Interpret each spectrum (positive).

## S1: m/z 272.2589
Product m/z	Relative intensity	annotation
95.0857	22	C7H11+
109.1005	12	C8H13+
111.1167	13	C8H15+
235.2038	16
237.2237	22
253.2188	23
254.2449	13
255.2321	103	C16H31O2+
256.2367	27
272.2578	999	C16H34NO2+ (precursor)
-> The ion is C16H34NO2+. This scan alone may not settle the call. It comes off at 6.1 min.

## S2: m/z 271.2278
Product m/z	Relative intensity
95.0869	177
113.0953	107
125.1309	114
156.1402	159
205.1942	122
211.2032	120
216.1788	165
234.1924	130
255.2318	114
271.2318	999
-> Not annotated. It comes off at 6.0 min.

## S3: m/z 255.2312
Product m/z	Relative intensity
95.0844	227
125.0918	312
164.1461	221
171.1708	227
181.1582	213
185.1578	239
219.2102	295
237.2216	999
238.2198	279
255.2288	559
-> Neutral losses: H2O to 237.2216, 2 H2O to 219.2102. It comes off at 6.1 min.

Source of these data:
Sample origin: Homo sapiens
Instrument: maXis
Preparation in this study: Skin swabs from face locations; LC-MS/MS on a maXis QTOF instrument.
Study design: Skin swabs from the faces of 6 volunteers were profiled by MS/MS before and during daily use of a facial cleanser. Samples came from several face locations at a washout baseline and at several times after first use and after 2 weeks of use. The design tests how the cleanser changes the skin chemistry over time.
Run details: time: day 14, 24 hours after use; material: facial skin swab; treatment: Colgate facial cleanser
Data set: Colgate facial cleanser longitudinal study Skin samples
